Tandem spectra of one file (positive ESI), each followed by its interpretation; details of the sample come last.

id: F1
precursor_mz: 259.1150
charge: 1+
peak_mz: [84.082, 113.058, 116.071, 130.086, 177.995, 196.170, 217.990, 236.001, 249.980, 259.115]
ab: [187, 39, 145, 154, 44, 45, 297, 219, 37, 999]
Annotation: Precursor loses C6H10O4 to 113.058. Fragments with one fitting formula: 116.071 C5H10NO2+. Elutes at 1.4 min.

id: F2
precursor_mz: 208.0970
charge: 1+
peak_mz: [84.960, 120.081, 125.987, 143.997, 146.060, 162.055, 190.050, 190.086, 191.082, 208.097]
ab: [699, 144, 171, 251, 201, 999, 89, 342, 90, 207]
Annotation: Tentative composition C11H14NO3+. Elutes at 1.7 min.
Ranked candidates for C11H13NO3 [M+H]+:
  0.10 N-acetylphenylalanine, CC(=O)NC(Cc1ccccc1)C(=O)O
  0.90 not listed
Fragment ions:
  120.081: C8H10N+ (loss of C3H4O3)
  146.060: C9H8NO+ (loss of C2H6O2)
  162.055: C9H8NO2+ (loss of C2H6O)
  190.086: C11H12NO2+ (loss of H2O)
  208.097: precursor

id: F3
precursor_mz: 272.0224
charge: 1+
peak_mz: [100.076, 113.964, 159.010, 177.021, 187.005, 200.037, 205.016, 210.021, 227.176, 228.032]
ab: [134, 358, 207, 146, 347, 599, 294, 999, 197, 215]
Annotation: Precursor loses CO2 to 228.032. Elutes at 2.3 min.

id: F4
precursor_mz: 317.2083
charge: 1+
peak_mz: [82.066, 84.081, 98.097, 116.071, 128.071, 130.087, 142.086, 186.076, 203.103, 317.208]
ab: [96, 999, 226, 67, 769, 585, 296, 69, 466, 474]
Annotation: C15H29N2O5+; most likely C15H28N2O5 as [M+H]+. No structure assigned. Elutes at 2.4 min.
Fragment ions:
  82.066: C5H8N+
  84.081: C5H10N+
  98.097: C6H12N+
  116.071: C5H10NO2+
  128.071: C6H10NO2+ (loss of C9H19NO3)
  130.087: C6H12NO2+ (loss of C9H17NO3)
  142.086: C7H12NO2+ (loss of C8H17NO3)
  186.076: C8H12NO4+ (loss of C7H17NO)
  203.103: C8H15N2O4+ (loss of C7H14O)
  317.208: precursor

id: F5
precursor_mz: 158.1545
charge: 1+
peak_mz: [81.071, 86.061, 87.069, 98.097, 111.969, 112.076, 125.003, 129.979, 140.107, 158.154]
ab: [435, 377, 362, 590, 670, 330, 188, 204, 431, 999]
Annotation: Tentative composition C9H20NO+. May be an in-source fragment. Elutes at 2.5 min.

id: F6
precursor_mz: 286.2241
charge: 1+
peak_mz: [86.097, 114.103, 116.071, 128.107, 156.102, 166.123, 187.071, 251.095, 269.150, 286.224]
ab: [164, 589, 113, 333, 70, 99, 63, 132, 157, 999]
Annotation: Tentative composition C13H28N5O2+. Elutes at 2.7 min.
Fragment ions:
  86.097: C5H12N+
  114.103: C5H12N3+ (loss of C8H16N2O2)
  116.071: C5H10NO2+ (loss of C8H18N4)
  128.107: C7H14NO+ (loss of C6H14N4O)
  156.102: C8H14NO2+ (loss of C5H14N4)
  166.123: C10H16NO+ (loss of C3H12N4O)
  286.224: precursor

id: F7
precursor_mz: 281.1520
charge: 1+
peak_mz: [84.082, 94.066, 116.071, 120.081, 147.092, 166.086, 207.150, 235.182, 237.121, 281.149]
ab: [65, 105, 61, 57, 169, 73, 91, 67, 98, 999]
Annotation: Fragments with one fitting formula: 147.092 C9H11N2+, 120.081 C8H10N+, 116.071 C5H10NO2+, 94.066 C6H8N+, 84.082 C5H10N+. Possible markers: 120.081 (phenylalanine immonium), 84.082 (lysine or pipecolate immonium). Elutes at 2.7 min.

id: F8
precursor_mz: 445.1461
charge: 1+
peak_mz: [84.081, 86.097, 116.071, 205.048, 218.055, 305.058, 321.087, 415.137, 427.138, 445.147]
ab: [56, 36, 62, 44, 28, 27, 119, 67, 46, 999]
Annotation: Precursor loses CH2O to 415.137. Fragments with one fitting formula: 116.071 C5H10NO2+, 86.097 C5H12N+, 84.081 C5H10N+. Possible markers: 86.097 (leucine or isoleucine immonium), 84.081 (lysine or pipecolate immonium). Elutes at 2.7 min.

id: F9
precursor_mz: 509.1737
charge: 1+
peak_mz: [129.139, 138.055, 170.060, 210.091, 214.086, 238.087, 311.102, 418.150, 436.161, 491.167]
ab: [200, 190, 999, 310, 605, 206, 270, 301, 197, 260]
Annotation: Fragments with one fitting formula: 129.139 C7H17N2+. Elutes at 2.7 min.

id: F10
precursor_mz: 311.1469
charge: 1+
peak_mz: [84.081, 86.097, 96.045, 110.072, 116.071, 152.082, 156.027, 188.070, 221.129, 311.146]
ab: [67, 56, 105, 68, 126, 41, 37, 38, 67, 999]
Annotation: Fragments with one fitting formula: 152.082 C7H10N3O+, 116.071 C5H10NO2+, 110.072 C5H8N3+, 96.045 C5H6NO+, 86.097 C5H12N+, 84.081 C5H10N+. Possible markers: 110.072 (histidine immonium), 86.097 (leucine or isoleucine immonium), 84.081 (lysine or pipecolate immonium). Ranked ion formulas (unconfirmed): C12H19N6O4+ 0.10. Elutes at 2.7 min.

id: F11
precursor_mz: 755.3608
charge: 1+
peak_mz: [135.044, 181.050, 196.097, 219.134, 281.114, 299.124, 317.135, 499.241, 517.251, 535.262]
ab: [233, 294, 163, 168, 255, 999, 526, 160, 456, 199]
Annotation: Ranked ion formulas (unconfirmed): C36H55N2O15+ 0.11. Elutes at 2.8 min.

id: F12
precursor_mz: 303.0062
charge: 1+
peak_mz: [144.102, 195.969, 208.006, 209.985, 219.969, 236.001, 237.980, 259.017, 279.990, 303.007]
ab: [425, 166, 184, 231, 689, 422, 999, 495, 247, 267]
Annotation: Precursor loses CO2 to 259.017. Elutes at 2.9 min.

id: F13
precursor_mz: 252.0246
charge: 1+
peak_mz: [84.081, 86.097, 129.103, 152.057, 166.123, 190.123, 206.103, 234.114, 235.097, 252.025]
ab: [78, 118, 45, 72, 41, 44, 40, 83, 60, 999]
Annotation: Unknown. Elutes at 2.9 min.

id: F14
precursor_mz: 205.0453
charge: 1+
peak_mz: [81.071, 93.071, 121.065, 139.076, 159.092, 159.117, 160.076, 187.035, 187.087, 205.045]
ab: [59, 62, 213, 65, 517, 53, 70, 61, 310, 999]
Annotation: Precursor loses H2O to 187.035. Elutes at 2.9 min.

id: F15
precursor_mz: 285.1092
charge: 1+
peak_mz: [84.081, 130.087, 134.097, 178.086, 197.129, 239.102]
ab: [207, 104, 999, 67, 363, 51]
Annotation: Ranked ion formulas (unconfirmed): C12H17N2O6+ 0.66. The first would be C12H16N2O6 as [M+H]+. Under C12H17N2O6+: assigned ions: 197.129 C10H17N2O2+, 178.086 C10H12NO2+, 134.097 C9H12N+, 130.087 C6H12NO2+, 84.081 C5H10N+. Elutes at 3.0 min.

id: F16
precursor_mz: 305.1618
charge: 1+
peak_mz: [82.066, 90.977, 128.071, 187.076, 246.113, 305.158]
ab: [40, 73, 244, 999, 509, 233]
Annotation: Ranked ion formulas (unconfirmed): C15H21N4O3+ 0.64. The first would be C15H20N4O3 as [M+H]+. Under C15H21N4O3+: peaks explained: 246.113 C14H16NO3+, 187.076 C12H11O2+, 128.071 C6H10NO2+, 82.066 C5H8N+. Elutes at 3.0 min.

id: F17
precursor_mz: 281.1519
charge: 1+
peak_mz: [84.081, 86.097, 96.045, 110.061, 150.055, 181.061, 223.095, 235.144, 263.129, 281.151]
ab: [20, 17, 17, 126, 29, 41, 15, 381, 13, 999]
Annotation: Fragments with one fitting formula: 110.061 C6H8NO+, 84.081 C5H10N+. Elutes at 3.0 min.

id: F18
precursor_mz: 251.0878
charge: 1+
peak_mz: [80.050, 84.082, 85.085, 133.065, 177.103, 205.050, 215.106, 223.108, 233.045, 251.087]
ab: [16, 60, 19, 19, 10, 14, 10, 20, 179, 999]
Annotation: No confident match or formula. Elutes at 3.1 min.

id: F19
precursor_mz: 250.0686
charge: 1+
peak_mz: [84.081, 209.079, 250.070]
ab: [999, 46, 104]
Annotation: Fragments with one fitting formula: 84.081 C5H10N+. Possible markers: 84.081 (lysine or pipecolate immonium). Ranked ion formulas (unconfirmed): C16H12NS+ 0.66. The first would be C16H11NS as [M+H]+. Elutes at 3.2 min.

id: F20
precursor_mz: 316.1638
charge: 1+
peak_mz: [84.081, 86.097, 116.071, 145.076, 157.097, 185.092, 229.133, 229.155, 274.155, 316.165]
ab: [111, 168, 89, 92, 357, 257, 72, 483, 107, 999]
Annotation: Fragments with one fitting formula: 145.076 C9H9N2+, 116.071 C5H10NO2+, 86.097 C5H12N+, 84.081 C5H10N+. Possible markers: 86.097 (leucine or isoleucine immonium), 84.081 (lysine or pipecolate immonium). Elutes at 3.3 min.

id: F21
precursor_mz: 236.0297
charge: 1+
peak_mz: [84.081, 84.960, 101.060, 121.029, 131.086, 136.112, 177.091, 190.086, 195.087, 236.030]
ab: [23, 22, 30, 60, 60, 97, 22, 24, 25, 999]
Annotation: Not annotated. Elutes at 3.4 min.

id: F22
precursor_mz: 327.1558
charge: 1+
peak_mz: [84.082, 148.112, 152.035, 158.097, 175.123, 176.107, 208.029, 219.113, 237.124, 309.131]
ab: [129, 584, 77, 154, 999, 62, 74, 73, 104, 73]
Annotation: Tentative composition C15H23N2O6+. A better scan would help confirm this. Elutes at 3.5 min.
Fragment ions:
  84.082: C5H10N+
  148.112: C10H14N+ (loss of C5H9NO6)
  152.035: C7H6NO3+ (loss of C8H17NO3)
  158.097: C11H12N+ (loss of C4H11NO6)
  175.123: C11H15N2+ (loss of C4H8O6)
  176.107: C11H14NO+ (loss of C4H9NO5)
  219.113: C12H15N2O2+ (loss of C3H8O4)
  237.124: C12H17N2O3+ (loss of C3H6O3)

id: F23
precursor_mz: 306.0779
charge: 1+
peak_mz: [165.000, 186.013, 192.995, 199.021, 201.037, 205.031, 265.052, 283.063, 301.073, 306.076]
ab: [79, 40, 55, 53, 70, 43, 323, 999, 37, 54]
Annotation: Reads as iron adduct ion (FeC14H20NO3+). Elutes at 3.5 min.

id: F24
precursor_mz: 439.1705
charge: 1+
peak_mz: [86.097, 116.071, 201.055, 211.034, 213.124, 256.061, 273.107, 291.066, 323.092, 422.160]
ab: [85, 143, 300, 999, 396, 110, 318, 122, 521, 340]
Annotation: Fragments with one fitting formula: 116.071 C5H10NO2+, 86.097 C5H12N+. Ranked ion formulas (unconfirmed): C20H27N2O9+ 0.13. Elutes at 3.5 min.

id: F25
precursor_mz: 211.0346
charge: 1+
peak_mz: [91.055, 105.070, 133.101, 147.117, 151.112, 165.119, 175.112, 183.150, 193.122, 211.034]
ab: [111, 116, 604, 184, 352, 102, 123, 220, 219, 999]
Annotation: No annotation. Elutes at 3.5 min.

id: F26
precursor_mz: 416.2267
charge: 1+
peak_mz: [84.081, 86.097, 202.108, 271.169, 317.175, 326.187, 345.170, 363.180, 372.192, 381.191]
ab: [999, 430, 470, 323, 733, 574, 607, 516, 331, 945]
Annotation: Tentative composition C20H34NO8+. A better scan would help confirm this. Elutes at 3.7 min.
Fragment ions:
  202.108: C9H16NO4+
  271.169: C18H23O2+ (loss of C2H11NO6)
  317.175: C19H25O4+ (loss of CH9NO4)
  345.170: C20H25O5+ (loss of H9NO3)
  363.180: C20H27O6+ (loss of 2 H2O + NH3)
  381.191: C20H29O7+ (loss of H2O + NH3)

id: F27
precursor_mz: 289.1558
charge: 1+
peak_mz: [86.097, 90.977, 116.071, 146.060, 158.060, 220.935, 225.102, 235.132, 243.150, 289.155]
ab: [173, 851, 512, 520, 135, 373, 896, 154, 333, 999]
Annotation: C16H21N2O3+; most likely C16H20N2O3 as [M+H]+. No structure assigned. Elutes at 3.7 min.
Fragment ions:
  86.097: C5H12N+
  116.071: C5H10NO2+ (loss of C11H11NO)
  146.060: C9H8NO+ (loss of C7H13NO2)
  158.060: C10H8NO+ (loss of C6H13NO2)
  225.102: C14H13N2O+ (loss of C2H8O2)
  243.150: C15H19N2O+ (loss of CH2O2)
  289.155: precursor

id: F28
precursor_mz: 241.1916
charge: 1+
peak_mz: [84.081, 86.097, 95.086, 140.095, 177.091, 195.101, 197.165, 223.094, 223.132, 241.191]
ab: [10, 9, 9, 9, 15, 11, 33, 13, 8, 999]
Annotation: Fragments with one fitting formula: 95.086 C7H11+, 86.097 C5H12N+, 84.081 C5H10N+. Possible markers: 86.097 (leucine or isoleucine immonium), 84.081 (lysine or pipecolate immonium). Elutes at 3.7 min.

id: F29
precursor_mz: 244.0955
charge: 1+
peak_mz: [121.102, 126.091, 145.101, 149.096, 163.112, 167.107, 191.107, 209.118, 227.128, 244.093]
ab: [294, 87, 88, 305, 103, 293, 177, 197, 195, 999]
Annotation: Fragments with one fitting formula: 145.101 C11H13+, 121.102 C9H13+. Elutes at 3.8 min.

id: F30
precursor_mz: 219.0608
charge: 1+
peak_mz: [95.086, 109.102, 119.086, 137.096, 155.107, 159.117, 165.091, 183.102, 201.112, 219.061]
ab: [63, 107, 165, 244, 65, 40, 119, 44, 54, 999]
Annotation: Fragments with one fitting formula: 119.086 C9H11+. Elutes at 3.8 min.

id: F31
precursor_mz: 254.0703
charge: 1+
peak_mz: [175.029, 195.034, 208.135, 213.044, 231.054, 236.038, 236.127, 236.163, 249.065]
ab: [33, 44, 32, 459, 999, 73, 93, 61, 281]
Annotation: Reads as metal adduct ion. Elutes at 3.8 min.

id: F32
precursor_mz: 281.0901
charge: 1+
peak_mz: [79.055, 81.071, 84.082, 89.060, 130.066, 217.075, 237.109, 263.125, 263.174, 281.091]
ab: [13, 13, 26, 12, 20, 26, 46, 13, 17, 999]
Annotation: Precursor loses CH2O2 + H2O to 217.075. Fragments with one fitting formula: 130.066 C9H8N+, 89.060 C4H9O2+, 84.082 C5H10N+, 81.071 C6H9+, 79.055 C6H7+. Possible markers: 130.066 (indole methylene), 89.060 (polyethylene glycol unit), 84.082 (lysine or pipecolate immonium). Ranked ion formulas (unconfirmed): C9H18N2O6P+ 0.37. Elutes at 3.8 min.

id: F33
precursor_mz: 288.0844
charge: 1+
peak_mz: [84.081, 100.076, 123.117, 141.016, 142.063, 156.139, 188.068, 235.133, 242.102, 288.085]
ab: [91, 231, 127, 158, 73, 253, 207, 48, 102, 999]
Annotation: C13H15NNaO5+; most likely C13H15NO5 as [M+Na]+. No structure assigned. Elutes at 3.9 min.
Ranked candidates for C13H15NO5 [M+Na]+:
  0.49 N-succinyl-phenylalanine, O=C(O)CCC(=O)NC(Cc1ccccc1)C(=O)O
  0.51 not listed
Fragment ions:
  84.081: C5H10N+
  100.076: C5H10NO+ (loss of C8H5NaO4)
  141.016: C4H6NaO4+ (loss of C9H9NO)
  142.063: C8H9NNa+ (loss of C5H6O5)
  188.068: C9H11NNaO2+ (loss of C4H4O3)
  288.085: precursor

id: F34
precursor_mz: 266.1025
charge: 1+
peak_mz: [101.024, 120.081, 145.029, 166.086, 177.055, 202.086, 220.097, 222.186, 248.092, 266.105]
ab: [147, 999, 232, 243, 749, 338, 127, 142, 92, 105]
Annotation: [M+H]+ of C13H15NO5; best candidate, uncertain: N-succinyl-phenylalanine, O=C(O)CCC(=O)NC(Cc1ccccc1)C(=O)O. Likely class: Carboxylic acids and derivatives. Elutes at 3.9 min.
Ranked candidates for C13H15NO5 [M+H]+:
  0.60 N-succinyl-phenylalanine, O=C(O)CCC(=O)NC(Cc1ccccc1)C(=O)O
  0.40 not listed
Fragment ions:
  101.024: C4H5O3+ (loss of C9H11NO2)
  120.081: C8H10N+ (loss of C5H6O5)
  145.029: C9H5O2+ (loss of C4H11NO3)
  166.086: C9H12NO2+ (loss of C4H4O3)
  177.055: C10H9O3+ (loss of C3H7NO2)
  202.086: C12H12NO2+ (loss of CH2O2 + H2O)
  220.097: C12H14NO3+ (loss of CH2O2)
  248.092: C13H14NO4+ (loss of H2O)
  266.105: precursor

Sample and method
Species: Mus musculus
Acquired on: Q Exactive
Preparation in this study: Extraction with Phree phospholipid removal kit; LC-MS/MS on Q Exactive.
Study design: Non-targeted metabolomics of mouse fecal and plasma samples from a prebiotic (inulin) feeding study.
Treatment: inulin prebiotic
Material: feces
Extract: Phree phospholipid removal kit
Title: Plasma and Fecal Samples
Repository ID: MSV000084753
